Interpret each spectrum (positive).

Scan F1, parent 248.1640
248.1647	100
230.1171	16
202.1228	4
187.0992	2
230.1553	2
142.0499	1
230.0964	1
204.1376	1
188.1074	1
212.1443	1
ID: Ion C15H22NO2+, likely [M+H]+ of C15H21NO2; structure open. Retention time: 2.9 min.

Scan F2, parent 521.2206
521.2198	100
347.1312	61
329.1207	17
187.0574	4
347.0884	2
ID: Ion formula probably C21H38NaO13+. Retention time: 3.9 min.
Candidates for C21H38O13 [M+Na]+, with the chance of each: COC1C(C)OC(OC2C(O)C(C)OC(OC3C(O)C(C)OC(O)C3OC)C2O)C(OC)C1O (in silico) 0.11; none of these 0.89
Peak formulas, by exact mass: m/z 187.0574 C6H12NaO5+; m/z 329.1207 C13H22NaO8+ loss of C8H16O5; m/z 347.1312 C13H24NaO9+ loss of C8H14O4; m/z 521.2198 C21H38NaO13+ (precursor)

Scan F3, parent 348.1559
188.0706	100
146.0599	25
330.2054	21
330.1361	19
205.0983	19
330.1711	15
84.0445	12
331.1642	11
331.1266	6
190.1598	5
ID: Ion C17H22N3O5+, likely [M+H]+ of C17H21N3O5; structure open. Class: Carboxylic acids and derivatives. Retention time: 4.1 min.
Peak formulas, by exact mass: m/z 84.0445 C4H6NO+; m/z 146.0599 C9H8NO+; m/z 188.0706 C11H10NO2+ loss of C6H12N2O3; m/z 190.1598 C13H20N+ loss of C4H2N2O5

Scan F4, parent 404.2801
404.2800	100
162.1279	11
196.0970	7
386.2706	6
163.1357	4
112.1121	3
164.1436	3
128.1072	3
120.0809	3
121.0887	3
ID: Ion formula probably C24H38NO4+. Retention time: 5.9 min.
Peak formulas, by exact mass: m/z 112.1121 C7H14N+; m/z 120.0809 C8H10N+; m/z 121.0887 C8H11N+•; m/z 128.1072 C7H14NO+; m/z 162.1279 C11H16N+; m/z 163.1357 C11H17N+•; m/z 164.1436 C11H18N+; m/z 196.0970 C10H14NO3+; m/z 404.2800 C24H38NO4+ (precursor)

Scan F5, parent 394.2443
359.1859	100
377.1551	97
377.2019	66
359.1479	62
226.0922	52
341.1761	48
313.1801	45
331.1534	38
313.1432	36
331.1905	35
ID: No confident formula. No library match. Retention time: 6.8 min.

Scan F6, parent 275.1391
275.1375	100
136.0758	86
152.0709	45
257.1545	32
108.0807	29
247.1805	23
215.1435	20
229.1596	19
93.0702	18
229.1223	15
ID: Ion C15H19N2O3+, likely [M+H]+ of C15H18N2O3; structure open. Retention time: 7.1 min.
Peak formulas, by exact mass: m/z 93.0702 C7H9+ loss of C8H10N2O3; m/z 108.0807 C7H10N+ loss of C8H9NO3; m/z 136.0758 C8H10NO+ loss of C7H9NO2; m/z 152.0709 C8H10NO2+ loss of C7H9NO; m/z 275.1375 C15H19N2O3+ (precursor)

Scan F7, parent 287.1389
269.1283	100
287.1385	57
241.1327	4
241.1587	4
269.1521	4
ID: Ion formula probably C16H19N2O3+. Retention time: 7.7 min.
Candidates for C16H18N2O3 [M+H]+, with the chance of each: OCC(O)C(O)CCc1nccc2c1[nH]c1ccccc12 (in silico) 0.12; Epiisopiloturine, Cn1cnc(CC2COC(=O)C2C(O)c2ccccc2)c1 0.05; Pilosine, Cn1cncc1CC1COC(=O)C1C(O)c1ccccc1 0.04; none of these 0.79
Peak formulas, by exact mass: m/z 241.1327 C15H17N2O+ loss of CH2O2; m/z 269.1283 C16H17N2O2+ loss of H2O; m/z 287.1385 C16H19N2O3+ (precursor)

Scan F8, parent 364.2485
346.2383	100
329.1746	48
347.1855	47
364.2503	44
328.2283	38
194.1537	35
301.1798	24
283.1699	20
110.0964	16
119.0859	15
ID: Ion C21H34NO4+, likely [M+H]+ of C21H33NO4; structure open. Retention time: 8.0 min.
Candidates for C21H33NO4 [M+H]+, with the chance of each: Cardiopetalidine, CCN1CC2(C)CCC(O)C34C5CC6CCC(O)(C5C6O)C(O)(CC23)C14 0.17; none of these 0.83
Peak formulas, by exact mass: m/z 110.0964 C7H12N+; m/z 119.0859 C9H11+; m/z 194.1537 C12H20NO+ loss of C9H14O3; m/z 283.1699 C19H23O2+ loss of C2H11NO2; m/z 301.1798 C19H25O3+ loss of C2H9NO; m/z 346.2383 C21H32NO3+ loss of H2O; m/z 364.2503 C21H34NO4+ (precursor)

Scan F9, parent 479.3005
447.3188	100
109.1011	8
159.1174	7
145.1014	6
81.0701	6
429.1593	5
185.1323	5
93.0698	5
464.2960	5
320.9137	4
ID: The ion is C27H43O7+. A better scan would help confirm this. Retention time: 9.4 min.

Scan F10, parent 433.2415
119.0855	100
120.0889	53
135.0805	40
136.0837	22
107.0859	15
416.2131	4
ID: Small ions: 135.0805 C9H11O+, 119.0855 C9H11+, 107.0859 C8H11+. No confident formula. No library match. Retention time: 9.7 min.

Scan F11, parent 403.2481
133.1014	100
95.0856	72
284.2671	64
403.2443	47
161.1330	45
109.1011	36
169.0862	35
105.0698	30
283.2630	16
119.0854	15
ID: The ion is C24H35O5+. A better scan would help confirm this. Retention time: 10.5 min.
Candidates for C24H34O5 [M+H]+, with the chance of each: Gamabufotalin, CC12CCC(O)CC1CCC1C2C(O)CC2(C)C(c3ccc(=O)oc3)CCC12O 0.21; none of these 0.79
Peak formulas, by exact mass: m/z 95.0856 C7H11+; m/z 105.0698 C8H9+; m/z 109.1011 C8H13+; m/z 119.0854 C9H11+; m/z 133.1014 C10H13+; m/z 161.1330 C12H17+; m/z 169.0862 C9H13O3+; m/z 403.2443 C24H35O5+ (precursor)

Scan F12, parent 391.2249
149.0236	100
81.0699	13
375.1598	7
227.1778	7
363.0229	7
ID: Small ions: 81.0699 C6H9+. Ranked ion formulas (unconfirmed): C19H36O6P+ (score 0.32, explains 63%). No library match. Retention time: 10.6 min.

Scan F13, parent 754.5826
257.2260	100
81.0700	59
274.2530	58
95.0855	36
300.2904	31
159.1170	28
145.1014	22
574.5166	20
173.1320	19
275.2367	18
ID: Probably HexCer 37:3;O3, C43H79NO9, as [M+H]+. Retention time: 11.4 min.
Peak formulas, by exact mass: m/z 81.0700 C6H9+; m/z 95.0855 C7H11+; m/z 145.1014 C11H13+; m/z 159.1170 C12H15+; m/z 173.1320 C13H17+; m/z 257.2260 C19H29+; m/z 274.2530 C19H32N+; m/z 275.2367 C19H31O+; m/z 300.2904 C18H38NO2+

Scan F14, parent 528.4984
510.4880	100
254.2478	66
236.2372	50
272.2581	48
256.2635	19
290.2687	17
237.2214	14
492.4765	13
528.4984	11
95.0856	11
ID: Probably Cer 32:0;O3, C32H65NO4, as [M+H]+. Retention time: 11.5 min.
Peak formulas, by exact mass: m/z 95.0856 C7H11+; m/z 236.2372 C16H30N+; m/z 237.2214 C16H29O+; m/z 254.2478 C16H32NO+; m/z 256.2635 C16H34NO+; m/z 272.2581 C16H34NO2+; m/z 290.2687 C16H36NO3+; m/z 492.4765 C32H62NO2+ loss of 2 H2O; m/z 510.4880 C32H64NO3+ loss of H2O; m/z 528.4984 C32H66NO4+ (precursor)

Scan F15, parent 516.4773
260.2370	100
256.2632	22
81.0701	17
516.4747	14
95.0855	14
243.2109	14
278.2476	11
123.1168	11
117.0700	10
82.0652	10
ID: Probably Cer 34:3;O2, C34H63NO3, as [M+H-H2O]+. Retention time: 11.9 min.
Peak formulas, by exact mass: m/z 81.0701 C6H9+; m/z 82.0652 C5H8N+; m/z 95.0855 C7H11+; m/z 117.0700 C9H9+; m/z 123.1168 C9H15+; m/z 243.2109 C18H27+; m/z 256.2632 C16H34NO+; m/z 260.2370 C18H30N+; m/z 278.2476 C18H32NO+; m/z 516.4747 C34H62NO2+ (precursor)

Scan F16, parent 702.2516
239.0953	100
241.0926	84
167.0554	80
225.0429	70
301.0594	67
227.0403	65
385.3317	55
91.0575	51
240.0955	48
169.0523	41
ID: No confident formula. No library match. Retention time: 12.1 min.

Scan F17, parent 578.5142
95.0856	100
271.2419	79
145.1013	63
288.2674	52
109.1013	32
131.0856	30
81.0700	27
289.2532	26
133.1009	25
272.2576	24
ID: Ion formula probably C36H68NO4+. Retention time: 12.2 min.
Peak formulas, by exact mass: m/z 81.0700 C6H9+; m/z 95.0856 C7H11+; m/z 109.1013 C8H13+; m/z 131.0856 C10H11+; m/z 133.1009 C10H13+; m/z 145.1013 C11H13+; m/z 271.2419 C20H31+; m/z 272.2576 C16H34NO2+; m/z 289.2532 C20H33O+

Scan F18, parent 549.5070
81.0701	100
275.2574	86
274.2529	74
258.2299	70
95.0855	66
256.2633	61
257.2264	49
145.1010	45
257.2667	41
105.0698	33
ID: The ion is C35H66NO3+. What was isolated is the M+1 isotope of that ion. Retention time: 12.5 min.

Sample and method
Source given for the study: environmental samples
MS platform: Q Exactive
Study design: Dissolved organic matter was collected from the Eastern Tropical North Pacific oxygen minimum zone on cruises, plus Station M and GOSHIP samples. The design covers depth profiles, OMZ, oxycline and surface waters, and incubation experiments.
Extract: solid phase extraction (PPL), methanol
Method: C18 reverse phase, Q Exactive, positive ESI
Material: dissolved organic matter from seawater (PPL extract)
Data set: Lab ETNP 2017 and 2018
